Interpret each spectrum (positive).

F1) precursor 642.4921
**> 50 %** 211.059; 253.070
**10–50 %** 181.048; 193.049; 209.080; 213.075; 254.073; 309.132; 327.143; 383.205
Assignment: C36H68NO8+; most likely C36H64O8 as [M+NH4]+. No structure assigned. Elutes at 16.4 min.
Peak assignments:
181.048: C9H9O4+
193.049: C10H9O4+
209.080: C11H13O4+
211.059: C10H11O5+
213.075: C10H13O5+
253.070: C12H13O6+
309.132: C16H21O6+
327.143: C16H23O7+

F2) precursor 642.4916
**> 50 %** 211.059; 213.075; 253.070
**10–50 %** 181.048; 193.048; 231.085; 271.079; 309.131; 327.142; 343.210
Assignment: C36H68NO8+; most likely C36H64O8 as [M+NH4]+. No structure assigned. Elutes at 16.4 min.
Peak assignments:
181.048: C9H9O4+
193.048: C10H9O4+
211.059: C10H11O5+
213.075: C10H13O5+
231.085: C10H15O6+
253.070: C12H13O6+
271.079: C12H15O7+
309.131: C16H21O6+
327.142: C16H23O7+
343.210: C18H31O6+

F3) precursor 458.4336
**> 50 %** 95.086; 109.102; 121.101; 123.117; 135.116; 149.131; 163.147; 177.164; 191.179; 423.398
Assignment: C31H56NO+; most likely C31H52O as [M+NH4]+. No structure assigned. Elutes at 16.4 min.
Peak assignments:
95.086: C7H11+
109.102: C8H13+
121.101: C9H13+
123.117: C9H15+
135.116: C10H15+
149.131: C11H17+
163.147: C12H19+
177.164: C13H21+
191.179: C14H23+
423.398: C31H51+ (loss of H2O + NH3)

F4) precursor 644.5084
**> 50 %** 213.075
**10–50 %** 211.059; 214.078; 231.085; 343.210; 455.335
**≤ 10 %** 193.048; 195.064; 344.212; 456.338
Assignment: C36H70NO8+; most likely C36H66O8 as [M+NH4]+. No structure assigned. Elutes at 16.5 min.
Peak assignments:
193.048: C10H9O4+
195.064: C10H11O4+
211.059: C10H11O5+
213.075: C10H13O5+
231.085: C10H15O6+
343.210: C18H31O6+
455.335: C26H47O6+

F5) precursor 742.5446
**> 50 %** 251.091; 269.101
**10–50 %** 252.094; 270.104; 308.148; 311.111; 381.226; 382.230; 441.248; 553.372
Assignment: Best ion formula, uncertain: C41H77NO8P+. This scan alone may not settle the call. Elutes at 16.5 min.

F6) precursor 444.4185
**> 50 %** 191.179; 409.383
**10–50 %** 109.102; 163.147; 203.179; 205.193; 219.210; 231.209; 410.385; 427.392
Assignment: C30H54NO+; most likely C30H50O as [M+NH4]+. No structure assigned. Elutes at 16.5 min.
Chance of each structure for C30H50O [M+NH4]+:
0.22 beta-amyrin, CC1(C)CCC2(C)CCC3(C)C(=CCC4C5(C)CCC(O)C(C)(C)C5CCC43C)C2C1
0.04 CC(C)C1=C2CCC3(C)C(CCC4C5(C)CCC(O)C(C)(C)C5CCC43C)C2(C)CC1
0.74 none of these
Peak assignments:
109.102: C8H13+
163.147: C12H19+
191.179: C14H23+
203.179: C15H23+
205.193: C15H25+
219.210: C16H27+
231.209: C17H27+
409.383: C30H49+ (loss of H2O + NH3)
427.392: C30H51O+ (loss of NH3)

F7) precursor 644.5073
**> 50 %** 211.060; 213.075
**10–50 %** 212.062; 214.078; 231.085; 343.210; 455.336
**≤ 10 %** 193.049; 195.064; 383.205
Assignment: Best ion formula, uncertain: C36H70NO8+. Elutes at 16.5 min.
Peak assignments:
193.049: C10H9O4+
195.064: C10H11O4+
211.060: C10H11O5+
213.075: C10H13O5+
231.085: C10H15O6+
343.210: C18H31O6+
455.336: C26H47O6+

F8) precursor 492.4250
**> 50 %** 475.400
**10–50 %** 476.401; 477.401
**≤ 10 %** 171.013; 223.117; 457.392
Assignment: Precursor loses NH3 to 475.400. Formula candidates: C27H58NO6+ 0.85. Assuming C27H58NO6+: fragments: 475.400 C27H55O6+, 457.392 C27H53O5+, 223.117 C9H19O6+. Elutes at 16.5 min.

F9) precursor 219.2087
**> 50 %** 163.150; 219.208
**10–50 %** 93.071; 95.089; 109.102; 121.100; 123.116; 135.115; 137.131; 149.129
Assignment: The ion is C16H27+. This scan alone may not settle the call. Elutes at 16.5 min.

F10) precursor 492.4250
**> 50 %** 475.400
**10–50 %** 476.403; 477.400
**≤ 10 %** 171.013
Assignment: Precursor loses NH3 to 475.400. Formula candidates: C27H58NO6+ 0.87. Elutes at 16.5 min.

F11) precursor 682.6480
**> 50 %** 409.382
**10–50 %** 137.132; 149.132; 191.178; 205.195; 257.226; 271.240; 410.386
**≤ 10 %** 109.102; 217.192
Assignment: C46H84NO2+; most likely C46H80O2 as [M+NH4]+. No structure assigned. This scan alone may not settle the call. Elutes at 16.6 min.
Peak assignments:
109.102: C8H13+
137.132: C10H17+
149.132: C11H17+
191.178: C14H23+
205.195: C15H25+
217.192: C16H25+
257.226: C19H29+
271.240: C20H31+
409.382: C30H49+

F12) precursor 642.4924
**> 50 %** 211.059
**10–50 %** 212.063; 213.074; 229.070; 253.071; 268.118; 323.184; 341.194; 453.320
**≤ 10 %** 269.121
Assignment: C36H68NO8+; most likely C36H64O8 as [M+NH4]+. No structure assigned. Elutes at 16.6 min.
Peak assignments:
211.059: C10H11O5+
213.074: C10H13O5+
229.070: C10H13O6+
253.071: C12H13O6+
268.118: C13H18NO5+
269.121: C10H21O8+
323.184: C18H27O5+
341.194: C18H29O6+
453.320: C26H45O6+

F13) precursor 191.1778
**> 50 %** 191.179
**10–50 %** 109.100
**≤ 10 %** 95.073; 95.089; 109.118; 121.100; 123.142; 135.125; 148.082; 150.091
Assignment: The ion is C14H23+. This scan alone may not settle the call. Elutes at 16.6 min.

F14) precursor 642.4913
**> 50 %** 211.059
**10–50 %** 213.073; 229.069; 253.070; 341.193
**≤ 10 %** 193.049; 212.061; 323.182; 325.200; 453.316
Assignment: C36H68NO8+; most likely C36H64O8 as [M+NH4]+. No structure assigned. Elutes at 16.6 min.
Peak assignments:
193.049: C10H9O4+
211.059: C10H11O5+
213.073: C10H13O5+
229.069: C10H13O6+
253.070: C12H13O6+
325.200: C18H29O5+
453.316: C26H45O6+

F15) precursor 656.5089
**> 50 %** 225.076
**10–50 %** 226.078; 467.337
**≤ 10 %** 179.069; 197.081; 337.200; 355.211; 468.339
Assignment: C37H70NO8+; most likely C37H66O8 as [M+NH4]+. No structure assigned. This scan alone may not settle the call. Elutes at 16.7 min.
Peak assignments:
179.069: C10H11O3+
197.081: C10H13O4+
225.076: C11H13O5+
337.200: C19H29O5+
355.211: C19H31O6+
467.337: C27H47O6+

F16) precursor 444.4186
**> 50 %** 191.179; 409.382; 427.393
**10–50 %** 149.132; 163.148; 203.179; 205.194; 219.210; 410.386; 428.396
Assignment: The ion is C30H54NO+. This scan alone may not settle the call. Elutes at 16.7 min.
Peak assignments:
149.132: C11H17+
163.148: C12H19+
191.179: C14H23+
203.179: C15H23+
205.194: C15H25+
219.210: C16H27+
409.382: C30H49+ (loss of H2O + NH3)
427.393: C30H51O+ (loss of NH3)

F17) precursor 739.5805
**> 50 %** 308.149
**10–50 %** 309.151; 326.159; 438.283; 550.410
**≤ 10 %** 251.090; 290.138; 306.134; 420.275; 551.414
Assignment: Formula candidates: C42H79N2O8+ 0.14. Elutes at 16.7 min.

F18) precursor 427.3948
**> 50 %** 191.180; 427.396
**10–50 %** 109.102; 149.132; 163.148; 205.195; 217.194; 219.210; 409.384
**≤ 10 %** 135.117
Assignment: The ion is C30H51O+. This scan alone may not settle the call. Elutes at 16.7 min.
Peak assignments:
109.102: C8H13+
135.117: C10H15+
149.132: C11H17+
163.148: C12H19+
191.180: C14H23+
205.195: C15H25+
217.194: C16H25+
219.210: C16H27+
409.384: C30H49+ (loss of H2O)
427.396: C30H51O+ (precursor)

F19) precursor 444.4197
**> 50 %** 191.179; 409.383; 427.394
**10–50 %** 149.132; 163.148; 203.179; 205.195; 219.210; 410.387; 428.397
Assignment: The ion is C30H54NO+. This scan alone may not settle the call. Elutes at 16.7 min.
Peak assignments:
149.132: C11H17+
163.148: C12H19+
191.179: C14H23+
203.179: C15H23+
205.195: C15H25+
219.210: C16H27+
409.383: C30H49+ (loss of H2O + NH3)
427.394: C30H51O+ (loss of NH3)

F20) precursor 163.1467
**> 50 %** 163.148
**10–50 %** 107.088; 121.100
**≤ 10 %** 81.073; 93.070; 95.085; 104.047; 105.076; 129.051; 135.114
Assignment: Best ion formula, uncertain: C12H19+. This scan alone may not settle the call. Elutes at 16.8 min.

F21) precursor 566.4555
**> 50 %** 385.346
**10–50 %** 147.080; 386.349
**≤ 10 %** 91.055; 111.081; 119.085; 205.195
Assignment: Formula candidates: C32H60N3O5+ 0.20. Elutes at 16.8 min.

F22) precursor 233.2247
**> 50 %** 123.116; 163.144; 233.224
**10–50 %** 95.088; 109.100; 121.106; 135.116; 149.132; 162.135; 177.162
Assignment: The ion is C17H29+. This scan alone may not settle the call. Elutes at 16.8 min.

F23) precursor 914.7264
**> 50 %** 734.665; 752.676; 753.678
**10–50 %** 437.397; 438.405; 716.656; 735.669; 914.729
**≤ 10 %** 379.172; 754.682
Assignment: Precursor loses C6H10O5 to 752.676, C6H12O6 to 734.665. Elutes at 16.9 min.

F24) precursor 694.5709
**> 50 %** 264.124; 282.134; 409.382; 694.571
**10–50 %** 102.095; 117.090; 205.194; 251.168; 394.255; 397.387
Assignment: No annotation. Elutes at 16.9 min.

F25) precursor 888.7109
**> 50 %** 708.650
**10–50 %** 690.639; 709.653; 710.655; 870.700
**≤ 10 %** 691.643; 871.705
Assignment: Probably HexCer 44:1;O5, C50H97NO11, as [M+H]+. Elutes at 16.9 min.
Peak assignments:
690.639: C44H84NO4+
708.650: C44H86NO5+
870.700: C50H96NO10+ (loss of H2O)

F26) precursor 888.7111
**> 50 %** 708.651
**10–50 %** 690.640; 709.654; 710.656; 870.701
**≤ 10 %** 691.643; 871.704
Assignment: Probably HexCer 44:1;O5, C50H97NO11, as [M+H]+. Elutes at 17.0 min.
Peak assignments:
690.640: C44H84NO4+
708.651: C44H86NO5+
870.701: C50H96NO10+ (loss of H2O)

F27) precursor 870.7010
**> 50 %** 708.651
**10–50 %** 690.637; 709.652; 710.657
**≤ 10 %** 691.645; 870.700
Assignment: C50H96NO10+; most likely C50H95NO10 as [M+H]+. No structure assigned. Elutes at 17.0 min.
Peak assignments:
690.637: C44H84NO4+
708.651: C44H86NO5+
870.700: C50H96NO10+ (precursor)

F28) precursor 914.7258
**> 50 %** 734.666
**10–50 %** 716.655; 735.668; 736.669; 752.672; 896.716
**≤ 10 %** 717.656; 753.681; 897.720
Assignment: Precursor loses H2O to 896.716, C6H10O5 to 752.672, C6H12O6 to 734.666. Elutes at 17.0 min.

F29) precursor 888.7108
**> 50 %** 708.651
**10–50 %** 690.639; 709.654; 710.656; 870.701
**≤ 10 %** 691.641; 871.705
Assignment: Probably HexCer 44:1;O5, C50H97NO11, as [M+H]+. Elutes at 17.0 min.
Peak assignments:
690.639: C44H84NO4+
708.651: C44H86NO5+
870.701: C50H96NO10+ (loss of H2O)

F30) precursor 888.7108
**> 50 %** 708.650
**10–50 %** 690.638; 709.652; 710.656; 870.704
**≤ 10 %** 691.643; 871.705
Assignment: Probably HexCer 44:1;O5, C50H97NO11, as [M+H]+. Elutes at 17.0 min.
Peak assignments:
690.638: C44H84NO4+
708.650: C44H86NO5+
870.704: C50H96NO10+ (loss of H2O)

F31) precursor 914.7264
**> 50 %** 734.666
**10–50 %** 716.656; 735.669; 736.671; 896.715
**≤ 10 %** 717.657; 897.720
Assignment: Precursor loses H2O to 896.715, C6H12O6 to 734.666. Elutes at 17.0 min.

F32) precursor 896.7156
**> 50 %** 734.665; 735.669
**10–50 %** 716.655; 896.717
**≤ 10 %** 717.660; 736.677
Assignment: Precursor loses C6H10O5 to 734.665, C6H12O6 to 716.655. Elutes at 17.1 min.

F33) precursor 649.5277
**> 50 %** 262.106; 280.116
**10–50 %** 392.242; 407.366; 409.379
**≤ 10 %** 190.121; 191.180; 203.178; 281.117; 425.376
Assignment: Formula candidates: C35H74N2O6P+ 0.12. Elutes at 17.1 min.

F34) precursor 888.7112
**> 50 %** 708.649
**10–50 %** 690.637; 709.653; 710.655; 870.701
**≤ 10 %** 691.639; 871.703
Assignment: Probably HexCer 44:1;O5, C50H97NO11, as [M+H]+. Elutes at 17.1 min.
Peak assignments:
690.637: C44H84NO4+
708.649: C44H86NO5+
870.701: C50H96NO10+ (loss of H2O)

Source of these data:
Source given for the study: eudicotyledons
Instrument: Maxis II q-TOF
Preparation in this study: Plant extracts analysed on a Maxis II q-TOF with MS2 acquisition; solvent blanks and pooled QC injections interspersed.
Material: main branch
Project: Various plant parts
Tags: Euphorbia, LC-MS
